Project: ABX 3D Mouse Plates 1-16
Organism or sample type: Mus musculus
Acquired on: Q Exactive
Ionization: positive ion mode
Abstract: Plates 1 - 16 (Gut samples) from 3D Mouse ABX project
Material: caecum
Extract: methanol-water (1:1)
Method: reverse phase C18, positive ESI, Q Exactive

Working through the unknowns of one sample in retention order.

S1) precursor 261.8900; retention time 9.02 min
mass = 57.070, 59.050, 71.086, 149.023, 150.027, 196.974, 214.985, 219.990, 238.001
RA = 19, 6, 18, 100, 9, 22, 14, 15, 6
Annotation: Likely inorganic or metal-containing ion. This scan alone may not settle the call.

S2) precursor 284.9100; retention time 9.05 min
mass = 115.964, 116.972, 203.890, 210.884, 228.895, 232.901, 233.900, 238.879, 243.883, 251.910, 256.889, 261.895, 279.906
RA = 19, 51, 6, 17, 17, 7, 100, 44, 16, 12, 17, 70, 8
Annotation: Likely inorganic or metal-containing ion.

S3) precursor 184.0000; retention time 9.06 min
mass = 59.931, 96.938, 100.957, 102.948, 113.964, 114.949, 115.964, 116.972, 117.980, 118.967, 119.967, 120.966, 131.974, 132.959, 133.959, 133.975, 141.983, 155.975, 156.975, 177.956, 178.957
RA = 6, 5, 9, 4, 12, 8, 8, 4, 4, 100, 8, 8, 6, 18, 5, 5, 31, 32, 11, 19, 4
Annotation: Likely inorganic or metal-containing ion.

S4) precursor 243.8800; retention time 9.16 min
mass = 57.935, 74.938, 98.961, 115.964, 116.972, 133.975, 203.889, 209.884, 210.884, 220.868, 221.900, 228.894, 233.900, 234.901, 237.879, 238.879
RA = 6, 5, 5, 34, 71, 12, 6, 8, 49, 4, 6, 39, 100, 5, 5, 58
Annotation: Likely inorganic or metal-containing ion.

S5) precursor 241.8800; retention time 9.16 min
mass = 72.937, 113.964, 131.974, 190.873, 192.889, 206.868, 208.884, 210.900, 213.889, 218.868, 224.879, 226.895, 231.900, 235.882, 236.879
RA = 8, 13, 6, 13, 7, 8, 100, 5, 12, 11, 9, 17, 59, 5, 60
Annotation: Likely inorganic or metal-containing ion.

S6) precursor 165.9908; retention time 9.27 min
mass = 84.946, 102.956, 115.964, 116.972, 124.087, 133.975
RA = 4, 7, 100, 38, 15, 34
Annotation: Likely inorganic or metal-containing ion.

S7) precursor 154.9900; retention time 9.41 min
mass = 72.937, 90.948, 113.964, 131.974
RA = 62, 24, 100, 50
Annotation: Likely inorganic or metal-containing ion.

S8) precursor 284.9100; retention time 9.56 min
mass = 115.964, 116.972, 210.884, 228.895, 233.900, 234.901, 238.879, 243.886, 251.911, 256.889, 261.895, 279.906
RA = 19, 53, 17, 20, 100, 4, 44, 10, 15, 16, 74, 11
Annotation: Likely inorganic or metal-containing ion.

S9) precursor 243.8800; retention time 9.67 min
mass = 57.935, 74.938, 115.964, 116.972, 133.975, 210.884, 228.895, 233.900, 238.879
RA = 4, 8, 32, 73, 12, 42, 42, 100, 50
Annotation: Likely inorganic or metal-containing ion.

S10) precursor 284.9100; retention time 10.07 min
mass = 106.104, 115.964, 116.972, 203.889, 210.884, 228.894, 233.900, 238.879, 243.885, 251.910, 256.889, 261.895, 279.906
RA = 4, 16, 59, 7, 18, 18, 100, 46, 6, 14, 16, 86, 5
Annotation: Likely inorganic or metal-containing ion.

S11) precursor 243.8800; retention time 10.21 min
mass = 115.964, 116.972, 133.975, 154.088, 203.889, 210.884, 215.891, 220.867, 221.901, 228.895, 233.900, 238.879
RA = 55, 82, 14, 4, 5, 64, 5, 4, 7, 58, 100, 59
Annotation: Likely inorganic or metal-containing ion.

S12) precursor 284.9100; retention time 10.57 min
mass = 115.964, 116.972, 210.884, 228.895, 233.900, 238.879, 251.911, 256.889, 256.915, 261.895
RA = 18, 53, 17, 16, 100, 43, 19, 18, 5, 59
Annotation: Likely inorganic or metal-containing ion.

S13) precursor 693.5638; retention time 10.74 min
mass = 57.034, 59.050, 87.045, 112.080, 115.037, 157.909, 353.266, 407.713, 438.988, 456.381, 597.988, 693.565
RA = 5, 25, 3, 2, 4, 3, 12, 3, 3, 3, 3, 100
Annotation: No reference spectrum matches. Ranked ion formulas (unconfirmed): C40H78NaO7+, score 0.15. Small ions: 87.045 C4H7O2+, 59.050 C3H7O+, 57.034 C3H5O+.

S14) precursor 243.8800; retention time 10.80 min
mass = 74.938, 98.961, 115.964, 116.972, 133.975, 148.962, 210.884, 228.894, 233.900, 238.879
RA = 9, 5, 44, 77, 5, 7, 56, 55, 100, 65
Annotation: Likely inorganic or metal-containing ion.

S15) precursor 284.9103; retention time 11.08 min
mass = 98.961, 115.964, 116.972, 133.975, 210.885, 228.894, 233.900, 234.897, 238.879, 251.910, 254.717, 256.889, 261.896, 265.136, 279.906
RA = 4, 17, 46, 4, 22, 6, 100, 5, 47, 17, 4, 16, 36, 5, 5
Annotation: Likely inorganic or metal-containing ion.

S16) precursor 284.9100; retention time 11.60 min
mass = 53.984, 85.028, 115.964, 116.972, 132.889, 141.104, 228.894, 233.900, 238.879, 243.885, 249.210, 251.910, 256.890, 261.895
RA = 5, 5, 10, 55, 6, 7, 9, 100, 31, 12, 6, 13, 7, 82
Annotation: Likely inorganic or metal-containing ion.
